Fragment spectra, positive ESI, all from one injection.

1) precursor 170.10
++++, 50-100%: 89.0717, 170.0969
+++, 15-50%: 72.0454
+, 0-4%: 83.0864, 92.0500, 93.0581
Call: No formula scored well. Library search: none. tR 33.2 min.

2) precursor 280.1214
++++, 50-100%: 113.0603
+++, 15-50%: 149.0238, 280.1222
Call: Small ions: 113.0603 C6H9O2+. No formula scored well. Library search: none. tR 33.3 min.

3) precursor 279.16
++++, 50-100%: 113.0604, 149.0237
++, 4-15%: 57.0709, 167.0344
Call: Small ions: 113.0604 C6H9O2+. No formula scored well. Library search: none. tR 33.3 min.

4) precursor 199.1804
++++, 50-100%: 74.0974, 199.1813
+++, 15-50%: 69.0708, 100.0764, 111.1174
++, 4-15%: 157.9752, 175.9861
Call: Small ions: 111.1174 C8H15+, 100.0764 C5H10NO+, 74.0974 C4H12N+, 69.0708 C5H9+. No formula scored well. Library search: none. tR 33.3 min.

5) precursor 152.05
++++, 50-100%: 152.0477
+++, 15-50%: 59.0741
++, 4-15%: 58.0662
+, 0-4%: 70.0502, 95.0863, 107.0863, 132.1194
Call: No formula scored well. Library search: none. tR 33.3 min.

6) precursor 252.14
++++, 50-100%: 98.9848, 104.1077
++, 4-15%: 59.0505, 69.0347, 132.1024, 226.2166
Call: Small ions: 132.1024 C6H14NO2+, 104.1077 C5H14NO+. Possible markers: 104.1077 (choline). No formula scored well. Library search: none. tR 33.4 min.

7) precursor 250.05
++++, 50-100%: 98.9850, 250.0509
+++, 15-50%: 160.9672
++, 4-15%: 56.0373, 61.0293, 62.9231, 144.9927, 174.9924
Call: Likely inorganic or metal-containing ion. Confidence 0.80. tR 33.5 min.

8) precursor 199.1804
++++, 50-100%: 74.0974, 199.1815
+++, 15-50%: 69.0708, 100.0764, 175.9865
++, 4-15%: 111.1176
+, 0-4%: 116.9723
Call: Small ions: 111.1176 C8H15+, 100.0764 C5H10NO+, 74.0974 C4H12N+, 69.0708 C5H9+. No formula scored well. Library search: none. tR 33.5 min.

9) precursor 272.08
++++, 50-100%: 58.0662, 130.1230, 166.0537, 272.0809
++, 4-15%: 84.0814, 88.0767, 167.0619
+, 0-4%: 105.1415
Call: Small ions: 130.1230 C7H16NO+, 88.0767 C4H10NO+, 84.0814 C5H10N+. No formula scored well. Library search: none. tR 33.5 min.

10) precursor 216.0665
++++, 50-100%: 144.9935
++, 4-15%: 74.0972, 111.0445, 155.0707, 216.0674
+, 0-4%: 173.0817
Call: No formula scored well. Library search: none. tR 33.5 min.

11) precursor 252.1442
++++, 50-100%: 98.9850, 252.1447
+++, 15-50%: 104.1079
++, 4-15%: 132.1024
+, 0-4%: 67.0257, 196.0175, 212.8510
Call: Small ions: 132.1024 C6H14NO2+, 104.1079 C5H14NO+. Possible markers: 104.1079 (choline). No formula scored well. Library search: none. tR 33.5 min.

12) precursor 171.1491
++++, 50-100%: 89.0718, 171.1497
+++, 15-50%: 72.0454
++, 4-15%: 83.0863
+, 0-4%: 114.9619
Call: Small ions: 89.0718 C3H9N2O+, 83.0863 C6H11+, 72.0454 C3H6NO+. No formula scored well. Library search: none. tR 33.6 min.

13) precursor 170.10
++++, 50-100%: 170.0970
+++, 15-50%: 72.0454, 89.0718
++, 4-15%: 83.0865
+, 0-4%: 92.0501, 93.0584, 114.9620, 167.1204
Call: Small ions: 83.0865 C6H11+. No formula scored well. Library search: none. tR 33.6 min.

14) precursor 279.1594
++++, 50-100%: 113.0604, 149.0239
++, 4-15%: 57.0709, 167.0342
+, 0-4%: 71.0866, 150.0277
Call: Small ions: 113.0604 C6H9O2+. No formula scored well. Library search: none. tR 33.6 min.

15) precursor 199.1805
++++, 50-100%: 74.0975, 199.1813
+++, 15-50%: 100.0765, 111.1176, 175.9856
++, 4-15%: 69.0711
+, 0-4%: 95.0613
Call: Small ions: 111.1176 C8H15+, 100.0765 C5H10NO+, 74.0975 C4H12N+. No formula scored well. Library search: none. tR 33.6 min.

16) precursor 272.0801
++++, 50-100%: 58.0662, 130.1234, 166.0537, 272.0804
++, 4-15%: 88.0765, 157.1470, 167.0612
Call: Small ions: 130.1234 C7H16NO+, 88.0765 C4H10NO+. No formula scored well. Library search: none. tR 33.7 min.

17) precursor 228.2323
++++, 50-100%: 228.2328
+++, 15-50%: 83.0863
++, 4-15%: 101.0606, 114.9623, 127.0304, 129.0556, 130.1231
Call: Small ions: 130.1231 C7H16NO+, 83.0863 C6H11+. No formula scored well. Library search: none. tR 33.7 min.

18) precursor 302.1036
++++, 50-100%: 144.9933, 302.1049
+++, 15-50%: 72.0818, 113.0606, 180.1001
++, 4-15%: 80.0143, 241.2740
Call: Small ions: 113.0606 C6H9O2+, 72.0818 C4H10N+. No formula scored well. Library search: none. tR 33.7 min.

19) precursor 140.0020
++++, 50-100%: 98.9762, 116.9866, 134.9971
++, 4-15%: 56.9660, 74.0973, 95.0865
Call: Likely inorganic or metal-containing ion. Confidence 0.80. tR 33.7 min.

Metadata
Organism: Burkholderia_sp
MS platform: Q Exactive
Preparation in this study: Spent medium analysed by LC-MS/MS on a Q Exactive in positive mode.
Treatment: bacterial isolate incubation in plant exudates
Material: spent medium
Method: Q Exactive, positive mode, LC-MS/MS
Strain: URHA0054
Data set: Avena isolates exudates uptake
Accession: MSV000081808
